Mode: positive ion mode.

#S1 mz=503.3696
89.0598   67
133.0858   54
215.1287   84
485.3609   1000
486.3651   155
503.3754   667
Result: Mass differences fit H2O to 485.3609. Tentative formulas, best first: C26H51N2O7+, score 0.70; C29H52NaO5+, score 0.17. Top candidate: [M+H]+ of C26H50N2O7. Under C26H51N2O7+: main product ions: 485.3609 C26H49N2O6+, 215.1287 C11H19O4+. Retention 487 s.

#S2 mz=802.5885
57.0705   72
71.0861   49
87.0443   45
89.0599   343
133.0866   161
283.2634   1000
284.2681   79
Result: Likely CCCCCCCCCCCCCCCC(=O)OCCOCCOCCOCCOCCOCCOCCOCCOCCOCCOCCOCCO or a close isomer (C40H80O14, [M+NH4]+). Class: Fatty Acyls. (p = 0.71). Retention 485 s.
Assigned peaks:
- m/z 57.0705 C4H9+
- m/z 71.0861 C5H11+
- m/z 87.0443 C4H7O2+
- m/z 89.0599 C4H9O2+
- m/z 133.0866 C6H13O3+
- m/z 283.2634 C18H35O2+
Chance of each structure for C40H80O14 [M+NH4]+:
- CCCCCCCCCCCCCCCC(=O)OCCOCCOCCOCCOCCOCCOCCOCCOCCOCCOCCOCCO, p=0.71
- not listed, p=0.29

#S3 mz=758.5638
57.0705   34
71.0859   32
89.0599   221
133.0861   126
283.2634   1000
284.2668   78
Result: Likely CCCCCCCCCCCCCCCC(=O)OCCOCCOCCOCCOCCOCCOCCOCCOCCOCCOCCO or a close isomer (C38H76O13, [M+NH4]+). Class: Fatty Acyls. (p = 0.72). Retention 486 s.
Assigned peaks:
- m/z 89.0599 C4H9O2+
- m/z 133.0861 C6H13O3+
- m/z 283.2634 C18H35O2+
Chance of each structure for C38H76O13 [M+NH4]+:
- CCCCCCCCCCCCCCCC(=O)OCCOCCOCCOCCOCCOCCOCCOCCOCCOCCOCCO, p=0.72
- not listed, p=0.28

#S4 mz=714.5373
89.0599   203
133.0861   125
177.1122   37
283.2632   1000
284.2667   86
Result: Likely CCCCCCCCCCCCCCCC(=O)OCCOCCOCCOCCOCCOCCOCCOCCOCCOCCO or a close isomer (C36H72O12, [M+NH4]+). Class: Fatty Acyls. (p = 0.73). Retention 488 s.
Assigned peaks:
- m/z 89.0599 C4H9O2+
- m/z 133.0861 C6H13O3+
- m/z 283.2632 C18H35O2+
Chance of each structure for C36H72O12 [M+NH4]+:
- CCCCCCCCCCCCCCCC(=O)OCCOCCOCCOCCOCCOCCOCCOCCOCCOCCO, p=0.73
- not listed, p=0.27

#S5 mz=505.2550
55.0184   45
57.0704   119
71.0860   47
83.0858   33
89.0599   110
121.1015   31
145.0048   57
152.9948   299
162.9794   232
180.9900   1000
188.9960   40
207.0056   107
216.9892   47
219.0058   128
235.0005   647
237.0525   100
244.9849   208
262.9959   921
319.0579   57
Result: By mass alone: 89.0599 C4H9O2+, 57.0704 C4H9+. Tentative formulas, best first: C24H42O9P+, score 0.46. Retention 485 s.

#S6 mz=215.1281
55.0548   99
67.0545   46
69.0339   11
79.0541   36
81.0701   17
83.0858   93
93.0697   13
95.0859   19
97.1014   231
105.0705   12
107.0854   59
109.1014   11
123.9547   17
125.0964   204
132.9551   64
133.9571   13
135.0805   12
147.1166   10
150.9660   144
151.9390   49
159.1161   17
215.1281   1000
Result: Tentative composition C11H19O4+. (p = 0.51). Retention 488 s.
Assigned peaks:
- m/z 55.0548 C4H7+
- m/z 67.0545 C5H7+
- m/z 69.0339 C4H5O+
- m/z 79.0541 C6H7+
- m/z 81.0701 C6H9+
- m/z 83.0858 C6H11+
- m/z 93.0697 C7H9+
- m/z 95.0859 C7H11+
- m/z 97.1014 C7H13+
- m/z 105.0705 C8H9+
- m/z 107.0854 C8H11+
- m/z 109.1014 C8H13+
- m/z 135.0805 C9H11O+
- m/z 215.1281 precursor

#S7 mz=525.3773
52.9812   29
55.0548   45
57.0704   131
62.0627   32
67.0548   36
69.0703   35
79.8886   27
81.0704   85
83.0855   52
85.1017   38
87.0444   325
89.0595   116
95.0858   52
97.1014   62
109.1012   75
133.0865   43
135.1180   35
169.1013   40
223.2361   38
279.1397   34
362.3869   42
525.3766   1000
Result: By mass alone: 169.1013 C13H13+, 133.0865 C6H13O3+, 109.1012 C8H13+, 97.1014 C7H13+, 95.0858 C7H11+, 89.0595 C4H9O2+, 87.0444 C4H7O2+, 85.1017 C6H13+, 83.0855 C6H11+, 81.0704 C6H9+, 69.0703 C5H9+, 67.0548 C5H7+, 57.0704 C4H9+, 55.0548 C4H7+. Tentative formulas, best first: C30H53O7+, score 0.38. Retention 486 s.

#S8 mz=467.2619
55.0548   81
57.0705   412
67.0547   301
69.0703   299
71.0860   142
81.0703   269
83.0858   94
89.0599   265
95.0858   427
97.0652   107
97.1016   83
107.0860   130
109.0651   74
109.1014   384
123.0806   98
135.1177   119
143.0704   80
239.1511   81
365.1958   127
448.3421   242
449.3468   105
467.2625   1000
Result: Tentative composition C23H40NaO8+. This spectrum alone may not be enough to confirm it. (p = 0.54). Retention 485 s.
Assigned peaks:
- m/z 55.0548 C4H7+
- m/z 57.0705 C4H9+
- m/z 67.0547 C5H7+
- m/z 69.0703 C5H9+
- m/z 71.0860 C5H11+
- m/z 81.0703 C6H9+
- m/z 83.0858 C6H11+
- m/z 89.0599 C4H9O2+
- m/z 95.0858 C7H11+
- m/z 97.0652 C6H9O+
- m/z 97.1016 C7H13+
- m/z 107.0860 C8H11+
- m/z 109.0651 C7H9O+
- m/z 109.1014 C8H13+
- m/z 123.0806 C8H11O+
- m/z 135.1177 C10H15+
- m/z 143.0704 C7H11O3+
- m/z 365.1958 C20H29O6+
- m/z 467.2625 precursor

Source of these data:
Sample origin: Homo sapiens
Acquired on: Q Exactive
Preparation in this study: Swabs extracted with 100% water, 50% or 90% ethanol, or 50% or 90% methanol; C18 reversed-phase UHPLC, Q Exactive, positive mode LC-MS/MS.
Method: C18 RP-UHPLC Q Exactive positive
Material: feces
Extract: 90% ethanol
Swab type: S3
Title: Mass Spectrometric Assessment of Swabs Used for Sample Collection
